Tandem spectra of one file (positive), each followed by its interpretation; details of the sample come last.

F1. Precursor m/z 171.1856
67.055 307 = C5H7+, 72.081 132 = C4H10N+, 100.113 1000 = C6H14N+, 109.102 583, 113.108 222 = C6H13N2+, 130.967 132,
142.147 767, 148.977 127, 155.107 146, 171.186 164 = C10H23N2+ (precursor)
ID: Likely formula C10H22N2 ([M+H]+, ion C10H23N2+). Estimated probability 0.85. It comes off at 3.6 min.

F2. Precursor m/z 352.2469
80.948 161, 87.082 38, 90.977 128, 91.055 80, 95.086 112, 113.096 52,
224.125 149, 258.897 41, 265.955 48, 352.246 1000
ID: By mass alone: 113.096 C7H13O+, 95.086 C7H11+, 91.055 C7H7+. Possible markers: 91.055 (benzyl or tropylium). It comes off at 4.0 min.

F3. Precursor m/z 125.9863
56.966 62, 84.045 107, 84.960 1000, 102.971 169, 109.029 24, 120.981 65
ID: Likely calcium adduct ion: CaC3H4NO2+. Estimated probability 0.65. It comes off at 4.4 min.

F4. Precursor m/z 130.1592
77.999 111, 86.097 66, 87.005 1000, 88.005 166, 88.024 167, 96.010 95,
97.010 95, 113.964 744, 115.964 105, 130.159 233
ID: Ion formula probably C8H20N+. A better scan would help confirm this. Some main peaks are unassigned, so the spectrum may be mixed. It comes off at 4.3 min.

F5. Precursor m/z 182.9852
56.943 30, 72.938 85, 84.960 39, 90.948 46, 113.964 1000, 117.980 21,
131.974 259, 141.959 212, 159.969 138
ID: Likely inorganic or metal-containing ion. Estimated probability 0.80. It comes off at 3.7 min.

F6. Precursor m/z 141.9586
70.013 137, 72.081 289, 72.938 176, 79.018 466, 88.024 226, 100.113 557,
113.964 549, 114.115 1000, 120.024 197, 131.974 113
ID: Likely iron adduct ion: FeC3H4NO2+. A better scan would help confirm this. Estimated probability 0.95. It comes off at 3.8 min.

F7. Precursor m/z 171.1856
67.055 272 = C5H7+, 72.081 129 = C4H10N+, 100.113 1000 = C6H14N+, 109.102 587, 113.108 217 = C6H13N2+, 130.966 94,
142.146 754, 148.977 89, 155.107 116, 171.186 159 = C10H23N2+ (precursor)
ID: Likely formula C10H22N2 ([M+H]+, ion C10H23N2+). Estimated probability 0.84. It comes off at 4.0 min.

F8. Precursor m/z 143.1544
72.081 354 = C4H10N+, 79.018 335, 84.960 441, 88.024 128, 100.112 803 = C6H14N+, 103.956 152,
114.115 1000, 120.024 198, 121.966 527, 143.154 156 = C8H19N2+ (precursor)
ID: Likely formula C8H18N2 ([M+H]+, ion C8H19N2+). Estimated probability 0.73. It comes off at 3.7 min.

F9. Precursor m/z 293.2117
80.948 406, 81.070 339 = C6H9+, 90.977 1000, 93.070 269 = C7H9+, 95.086 276 = C7H11+, 158.964 317,
171.138 823 = C10H19O2+, 275.200 371 = C18H27O2+, 277.216 647, 293.211 251 = C18H29O3+ (precursor)
ID: Composition C18H29O3+; not identified further. Estimated probability 0.99. It comes off at 4.3 min.

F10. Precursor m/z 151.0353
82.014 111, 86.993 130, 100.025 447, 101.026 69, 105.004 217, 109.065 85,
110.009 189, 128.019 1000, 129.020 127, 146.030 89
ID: Likely magnesium adduct ion: MgC5H7N2O2+. Estimated probability 0.79. It comes off at 3.8 min.

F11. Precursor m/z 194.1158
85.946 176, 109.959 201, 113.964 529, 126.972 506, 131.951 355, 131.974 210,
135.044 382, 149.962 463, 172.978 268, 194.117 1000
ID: Likely inorganic or metal-containing ion. A better scan would help confirm this. Estimated probability 0.78. It comes off at 3.9 min.

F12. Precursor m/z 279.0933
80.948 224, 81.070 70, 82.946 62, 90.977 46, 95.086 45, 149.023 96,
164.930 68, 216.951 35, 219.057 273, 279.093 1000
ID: Composition C18H16OP+; not identified further. A better scan would help confirm this. It comes off at 4.0 min.

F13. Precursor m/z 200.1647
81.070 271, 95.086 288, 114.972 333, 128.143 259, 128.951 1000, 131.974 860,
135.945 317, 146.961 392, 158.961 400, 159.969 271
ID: Ion formula probably C11H22NO2+. Some main peaks are unassigned, so the spectrum may be mixed. It comes off at 3.6 min.

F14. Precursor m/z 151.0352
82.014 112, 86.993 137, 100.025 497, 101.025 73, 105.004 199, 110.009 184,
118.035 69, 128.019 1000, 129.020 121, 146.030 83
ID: Likely magnesium adduct ion: MgC5H7N2O2+. Estimated probability 0.79. It comes off at 4.3 min.

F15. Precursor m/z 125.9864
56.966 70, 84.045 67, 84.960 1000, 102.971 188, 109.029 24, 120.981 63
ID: Likely calcium adduct ion: CaC3H4NO2+. Estimated probability 0.65. It comes off at 3.9 min.

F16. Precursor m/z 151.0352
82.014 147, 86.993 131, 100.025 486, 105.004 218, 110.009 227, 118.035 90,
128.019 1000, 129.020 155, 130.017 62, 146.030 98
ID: Likely magnesium adduct ion: MgC5H7N2O2+. Estimated probability 0.79. It comes off at 4.1 min.

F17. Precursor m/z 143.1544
72.081 477 = C4H10N+, 79.019 386, 84.960 428, 88.024 189, 100.113 1000 = C6H14N+, 103.956 189,
114.115 872, 120.024 137, 121.966 695, 143.154 154 = C8H19N2+ (precursor)
ID: Likely formula C8H18N2 ([M+H]+, ion C8H19N2+). Estimated probability 0.81. It comes off at 4.2 min.

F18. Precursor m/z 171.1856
67.055 289 = C5H7+, 72.081 135 = C4H10N+, 100.113 1000 = C6H14N+, 109.102 617, 113.108 222 = C6H13N2+, 130.967 103,
142.146 772, 148.977 116, 155.107 120, 171.186 166 = C10H23N2+ (precursor)
ID: Likely formula C10H22N2 ([M+H]+, ion C10H23N2+). Estimated probability 0.84. It comes off at 3.8 min.

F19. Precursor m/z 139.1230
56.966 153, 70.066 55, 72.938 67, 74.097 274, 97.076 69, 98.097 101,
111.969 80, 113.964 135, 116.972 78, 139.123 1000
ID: Composition C8H15N2+; not identified further. A better scan would help confirm this. It comes off at 3.8 min.

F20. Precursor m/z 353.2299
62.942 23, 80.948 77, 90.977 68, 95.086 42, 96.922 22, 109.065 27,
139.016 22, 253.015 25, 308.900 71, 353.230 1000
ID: Composition C18H34NaO5+; not identified further. This ion alone may not settle the call. It comes off at 4.1 min.

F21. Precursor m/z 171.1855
67.055 355 = C5H7+, 72.081 92 = C4H10N+, 100.112 1000 = C6H14N+, 109.102 647, 113.108 136 = C6H13N2+, 130.967 89,
142.146 511, 148.977 87, 155.107 112, 171.185 94 = C10H23N2+ (precursor)
ID: Likely formula C10H22N2 ([M+H]+, ion C10H23N2+). Estimated probability 0.85. It comes off at 4.3 min.

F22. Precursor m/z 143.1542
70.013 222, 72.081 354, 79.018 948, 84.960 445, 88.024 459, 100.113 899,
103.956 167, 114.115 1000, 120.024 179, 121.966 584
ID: Likely formula C8H18N2 ([M+H]+, ion C8H19N2+). Some main peaks are unassigned, so the spectrum may be mixed. It comes off at 3.8 min.

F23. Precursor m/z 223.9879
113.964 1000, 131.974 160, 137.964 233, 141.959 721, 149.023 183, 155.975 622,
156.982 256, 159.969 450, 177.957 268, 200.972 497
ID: Likely inorganic or metal-containing ion. Estimated probability 0.80. It comes off at 3.8 min.

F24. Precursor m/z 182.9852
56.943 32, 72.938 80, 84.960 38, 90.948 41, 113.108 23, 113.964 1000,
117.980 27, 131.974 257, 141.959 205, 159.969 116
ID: Likely inorganic or metal-containing ion. Estimated probability 0.80. It comes off at 4.1 min.

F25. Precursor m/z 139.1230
56.966 121, 70.066 87 = C4H8N+, 72.938 71, 74.097 251 = C4H12N+, 97.076 36 = C5H9N2+, 98.097 84 = C6H12N+,
111.969 49, 113.964 129, 116.972 72, 139.123 1000 = C8H15N2+ (precursor)
ID: Ion formula probably C8H15N2+. The call may need more than this one scan. Estimated probability 0.78. It comes off at 4.1 min.

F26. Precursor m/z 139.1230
56.966 183, 70.066 54 = C4H8N+, 72.938 65, 74.097 317 = C4H12N+, 98.097 76 = C6H12N+, 111.092 57 = C6H11N2+,
111.969 59, 113.964 154, 116.972 79, 139.123 1000 = C8H15N2+ (precursor)
ID: Ion formula probably C8H15N2+. The call may need more than this one scan. Estimated probability 0.73. It comes off at 4.3 min.

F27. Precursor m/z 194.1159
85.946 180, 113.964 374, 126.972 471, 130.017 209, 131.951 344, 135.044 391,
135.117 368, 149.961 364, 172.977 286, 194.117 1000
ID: Likely inorganic or metal-containing ion. A better scan would help confirm this. Estimated probability 0.78. It comes off at 3.7 min.

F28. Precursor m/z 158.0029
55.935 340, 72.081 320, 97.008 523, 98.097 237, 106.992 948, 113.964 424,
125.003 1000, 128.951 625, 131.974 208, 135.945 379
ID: Unassigned. It comes off at 3.6 min.

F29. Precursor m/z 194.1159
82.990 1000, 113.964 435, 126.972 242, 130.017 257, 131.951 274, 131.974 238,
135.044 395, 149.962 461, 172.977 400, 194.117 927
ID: Likely inorganic or metal-containing ion. A better scan would help confirm this. Estimated probability 0.78. It comes off at 4.2 min.

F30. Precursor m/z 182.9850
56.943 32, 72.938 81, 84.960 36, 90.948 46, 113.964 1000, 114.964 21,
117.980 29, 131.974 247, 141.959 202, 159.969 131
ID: Likely inorganic or metal-containing ion. Estimated probability 0.80. It comes off at 3.9 min.

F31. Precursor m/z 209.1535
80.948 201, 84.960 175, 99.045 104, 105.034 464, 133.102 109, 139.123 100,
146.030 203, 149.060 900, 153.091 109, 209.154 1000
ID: Ion formula probably C13H21O2+. It comes off at 3.7 min.

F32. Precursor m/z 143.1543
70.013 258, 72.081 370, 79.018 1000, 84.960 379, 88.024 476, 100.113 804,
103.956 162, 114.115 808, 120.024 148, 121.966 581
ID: Likely formula C8H18N2 ([M+H]+, ion C8H19N2+). Some main peaks are unassigned, so the spectrum may be mixed. It comes off at 4.0 min.

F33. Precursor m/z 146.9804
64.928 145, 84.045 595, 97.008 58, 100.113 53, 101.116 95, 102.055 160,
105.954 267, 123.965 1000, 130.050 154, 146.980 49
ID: Likely inorganic or metal-containing ion. Estimated probability 0.80. It comes off at 3.8 min.

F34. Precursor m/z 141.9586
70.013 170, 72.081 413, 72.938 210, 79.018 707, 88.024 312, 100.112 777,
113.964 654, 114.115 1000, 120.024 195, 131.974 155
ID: Likely iron adduct ion: FeC3H4NO2+. A better scan would help confirm this. Estimated probability 0.95. It comes off at 4.2 min.

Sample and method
Sample origin: Homo sapiens
Instrument: Q Exactive
Study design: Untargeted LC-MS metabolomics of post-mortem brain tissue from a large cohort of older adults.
Material: brain tissue
Project: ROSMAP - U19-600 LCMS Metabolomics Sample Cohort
Keywords: brain
Accession: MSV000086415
